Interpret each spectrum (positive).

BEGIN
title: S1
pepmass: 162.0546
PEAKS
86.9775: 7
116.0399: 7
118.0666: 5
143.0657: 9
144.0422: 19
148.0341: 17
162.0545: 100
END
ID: Best ion formula, uncertain: C9H8NO2+. tR 41 s.

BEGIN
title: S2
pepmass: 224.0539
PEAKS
84.0442: 4 (C4H6NO+)
116.0454: 11
149.0117: 3
162.0546: 100 (C9H8NO2+)
164.0365: 4
165.0752: 3
180.0646: 7
202.0630: 3
206.0428: 5
213.0772: 3
END
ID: Ion C10H10NO5+, likely [M+H]+ of C10H9NO5; structure open. A better scan would help confirm this. Estimated probability 0.86. tR 47 s.
Possible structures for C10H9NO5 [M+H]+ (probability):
  2,3-dihydro-3,5-dihydroxy-2-oxo-3-indoleacetic acid, O=C(O)CC1(O)C(=O)Nc2ccc(O)cc21: 29%
  3-(2-carboxyethanimidoyl)-2-hydroxybenzoic acid, N=C(CC(=O)O)c1cccc(C(=O)O)c1O: 3%
  not listed: 68%

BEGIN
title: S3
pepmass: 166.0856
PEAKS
120.0814: 100 (C8H10N+ phenylalanine immonium)
121.0849: 13
125.9810: 2
141.9819: 3
147.1111: 3
149.0460: 5
149.0778: 2
166.0858: 37 (precursor)
END
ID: [M+H]+ of C9H11NO2, probably Phenylalanine, NC(Cc1ccccc1)C(=O)O. Likely class: Carboxylic acids and derivatives. A better scan would help confirm this. Estimated probability 0.89. tR 50 s.
Possible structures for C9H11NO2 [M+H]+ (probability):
  Phenylalanine, NC(Cc1ccccc1)C(=O)O: 89%
  not listed: 11%

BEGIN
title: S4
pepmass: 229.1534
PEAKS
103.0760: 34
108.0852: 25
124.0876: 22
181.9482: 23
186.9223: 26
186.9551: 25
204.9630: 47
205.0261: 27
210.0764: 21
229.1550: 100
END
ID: Best ion formula, uncertain: C11H21N2O3+. A better scan would help confirm this. Much of the strong signal is not assigned to this ion. tR 81 s.

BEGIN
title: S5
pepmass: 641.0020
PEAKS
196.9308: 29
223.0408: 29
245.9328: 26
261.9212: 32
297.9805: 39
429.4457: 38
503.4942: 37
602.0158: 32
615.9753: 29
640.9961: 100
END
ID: Likely inorganic or metal-containing ion. Estimated probability 0.65. tR 93 s.

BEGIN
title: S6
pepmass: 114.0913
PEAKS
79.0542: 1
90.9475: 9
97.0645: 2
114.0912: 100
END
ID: The ion is C6H12NO+. tR 109 s.

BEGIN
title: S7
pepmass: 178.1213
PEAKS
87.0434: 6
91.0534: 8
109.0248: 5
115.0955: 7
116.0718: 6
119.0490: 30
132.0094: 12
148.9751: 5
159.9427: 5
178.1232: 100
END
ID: The ion is C11H16NO+. A better scan would help confirm this. tR 116 s.

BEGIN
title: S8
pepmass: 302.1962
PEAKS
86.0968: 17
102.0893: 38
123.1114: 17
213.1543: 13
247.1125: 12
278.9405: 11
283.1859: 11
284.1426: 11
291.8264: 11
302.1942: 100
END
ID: By mass alone: 86.0968 C5H12N+. Often a marker: 86.0968 (leucine or isoleucine immonium); isomers are possible. tR 118 s.

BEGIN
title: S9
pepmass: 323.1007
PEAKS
181.0362: 21
207.0516: 25 (C8H10NNaO4+•)
233.2005: 11
251.0792: 35 (C13H12N2NaO2+)
277.0947: 100 (C15H14N2NaO2+)
278.1022: 14 (C15H15N2NaO2+•)
295.1070: 29 (C15H16N2NaO3+)
296.1151: 11
321.1502: 39
323.0968: 14
END
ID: Best ion formula, uncertain: C16H16N2NaO4+. Estimated probability 0.58. tR 126 s.

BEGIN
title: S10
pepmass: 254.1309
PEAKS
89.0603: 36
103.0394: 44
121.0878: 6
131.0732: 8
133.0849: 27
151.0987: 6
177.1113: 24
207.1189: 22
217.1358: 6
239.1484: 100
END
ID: Unknown. tR 127 s.

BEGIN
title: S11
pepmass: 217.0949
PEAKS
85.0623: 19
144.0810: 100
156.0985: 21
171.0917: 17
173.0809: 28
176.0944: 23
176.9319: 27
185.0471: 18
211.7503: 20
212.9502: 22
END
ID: Best ion formula, uncertain: C10H14N2NaO2+. A better scan would help confirm this. tR 137 s.

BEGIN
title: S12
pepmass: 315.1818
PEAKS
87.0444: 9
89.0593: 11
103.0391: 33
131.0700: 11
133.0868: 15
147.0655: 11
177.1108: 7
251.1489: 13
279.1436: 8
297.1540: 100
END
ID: Reads as magnesium adduct ion (MgC15H31O3S+). Estimated probability 0.50. tR 140 s.

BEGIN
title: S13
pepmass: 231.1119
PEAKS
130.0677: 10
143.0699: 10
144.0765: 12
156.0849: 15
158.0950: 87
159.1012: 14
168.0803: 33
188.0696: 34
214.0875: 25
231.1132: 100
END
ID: Best ion formula, uncertain: C13H15N2O2+. A better scan would help confirm this. tR 144 s.

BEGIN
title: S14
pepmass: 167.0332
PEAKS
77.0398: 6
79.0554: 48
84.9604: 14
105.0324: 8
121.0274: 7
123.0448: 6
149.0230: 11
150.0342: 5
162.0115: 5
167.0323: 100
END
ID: Precursor loses H2O to 149.0230, CO2 to 123.0448, CH2O2 to 121.0274. Formula candidates: C8H7O4+ (30% of fragment height). If C8H7O4+: assigned ions: 149.0230 C8H5O3+, 123.0448 C7H7O2+, 79.0554 C6H7+, 77.0398 C6H5+. tR 145 s.

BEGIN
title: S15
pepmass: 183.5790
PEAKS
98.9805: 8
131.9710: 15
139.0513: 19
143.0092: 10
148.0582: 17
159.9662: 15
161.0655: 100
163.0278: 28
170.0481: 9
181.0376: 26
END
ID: Not annotated. tR 149 s.

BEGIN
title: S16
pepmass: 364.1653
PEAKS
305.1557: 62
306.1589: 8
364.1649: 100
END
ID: Best ion formula, uncertain: C21H22N3O3+. A better scan would help confirm this. tR 151 s.

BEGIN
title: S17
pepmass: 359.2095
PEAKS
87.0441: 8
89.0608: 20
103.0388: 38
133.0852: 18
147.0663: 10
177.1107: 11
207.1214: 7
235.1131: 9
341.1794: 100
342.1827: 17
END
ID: Reads as magnesium adduct ion (MgC17H35O4S+). Estimated probability 0.81. tR 151 s.

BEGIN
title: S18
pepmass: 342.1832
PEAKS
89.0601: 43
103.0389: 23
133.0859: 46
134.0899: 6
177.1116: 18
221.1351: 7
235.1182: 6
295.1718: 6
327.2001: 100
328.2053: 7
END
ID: Reads as magnesium adduct ion (MgC18H28N3S+). Estimated probability 0.64. tR 151 s.

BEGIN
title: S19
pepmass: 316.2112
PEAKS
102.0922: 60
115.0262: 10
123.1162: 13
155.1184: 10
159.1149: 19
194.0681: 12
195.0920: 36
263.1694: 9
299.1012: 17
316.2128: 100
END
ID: The ion is C16H30NO5+. A better scan would help confirm this. tR 152 s.

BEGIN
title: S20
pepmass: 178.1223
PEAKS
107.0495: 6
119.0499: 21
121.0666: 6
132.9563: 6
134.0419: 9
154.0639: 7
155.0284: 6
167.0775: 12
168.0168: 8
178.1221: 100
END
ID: Best ion formula, uncertain: C11H16NO+. tR 153 s.

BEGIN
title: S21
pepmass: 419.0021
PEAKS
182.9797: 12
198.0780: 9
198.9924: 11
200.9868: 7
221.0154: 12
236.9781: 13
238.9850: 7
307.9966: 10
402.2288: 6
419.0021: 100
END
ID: Best ion formula, uncertain: C12H19Cl3NaO8+. A better scan would help confirm this. tR 154 s.

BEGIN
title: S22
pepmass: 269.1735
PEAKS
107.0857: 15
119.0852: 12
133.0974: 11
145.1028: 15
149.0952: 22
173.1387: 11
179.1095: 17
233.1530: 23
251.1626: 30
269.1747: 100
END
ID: The ion is C15H25O4+. A better scan would help confirm this. tR 155 s.

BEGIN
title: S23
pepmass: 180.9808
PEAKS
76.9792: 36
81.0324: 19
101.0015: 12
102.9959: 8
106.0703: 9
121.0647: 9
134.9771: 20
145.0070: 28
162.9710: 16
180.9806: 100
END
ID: Precursor loses H2O to 162.9710, CH2O2 to 134.9771. tR 155 s.

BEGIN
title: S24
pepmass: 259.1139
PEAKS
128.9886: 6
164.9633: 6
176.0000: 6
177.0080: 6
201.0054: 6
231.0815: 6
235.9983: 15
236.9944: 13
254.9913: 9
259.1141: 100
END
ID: Not annotated. tR 157 s.

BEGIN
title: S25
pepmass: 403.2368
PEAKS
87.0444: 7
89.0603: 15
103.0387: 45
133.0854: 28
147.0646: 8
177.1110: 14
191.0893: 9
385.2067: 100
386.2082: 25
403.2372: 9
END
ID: Reads as magnesium adduct ion (MgC14H36N4O6Na+). Estimated probability 0.73. tR 158 s.

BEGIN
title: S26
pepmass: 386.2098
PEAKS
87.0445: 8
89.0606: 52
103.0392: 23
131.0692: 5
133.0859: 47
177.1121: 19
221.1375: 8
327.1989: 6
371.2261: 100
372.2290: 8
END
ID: Reads as magnesium adduct ion (MgC13H34N2O9+). Estimated probability 0.74. tR 158 s.

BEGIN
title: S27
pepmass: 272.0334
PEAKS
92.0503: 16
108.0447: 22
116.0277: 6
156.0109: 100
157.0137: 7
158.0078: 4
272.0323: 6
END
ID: Best ion formula, uncertain: C9H11N4O2S2+. What was isolated is the M+1 isotope of that ion. Estimated probability 0.54. tR 160 s.

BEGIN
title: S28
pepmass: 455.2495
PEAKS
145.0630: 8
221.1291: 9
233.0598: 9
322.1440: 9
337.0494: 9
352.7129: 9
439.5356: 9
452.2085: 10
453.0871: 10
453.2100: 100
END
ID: Best ion formula, uncertain: C20H39O11+. A better scan would help confirm this. Much of the strong signal is not assigned to this ion. tR 162 s.

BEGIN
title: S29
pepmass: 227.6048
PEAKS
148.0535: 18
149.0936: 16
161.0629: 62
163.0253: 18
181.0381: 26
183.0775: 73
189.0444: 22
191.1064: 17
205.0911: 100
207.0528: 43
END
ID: Unassigned. tR 163 s.

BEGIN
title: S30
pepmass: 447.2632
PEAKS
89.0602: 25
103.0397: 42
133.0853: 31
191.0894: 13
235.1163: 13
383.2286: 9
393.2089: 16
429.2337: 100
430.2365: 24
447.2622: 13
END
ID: By mass alone: 103.0397 C4H7O3+, 89.0602 C4H9O2+. Often a marker: 89.0602 (polyethylene glycol unit); isomers are possible. tR 164 s.

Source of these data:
Organism or sample type: Homo sapiens
MS platform: maXis impact HD
Preparation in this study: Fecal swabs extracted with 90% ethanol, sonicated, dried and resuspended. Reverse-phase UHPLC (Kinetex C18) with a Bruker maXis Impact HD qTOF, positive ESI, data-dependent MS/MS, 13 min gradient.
Extract: 90% ethanol-water
Material: stool (fecal swab)
Method: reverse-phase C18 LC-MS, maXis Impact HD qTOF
Project: American Gut Phase 1 - Metabolomics
Tags: human, stool, fecal, metabolome
Repository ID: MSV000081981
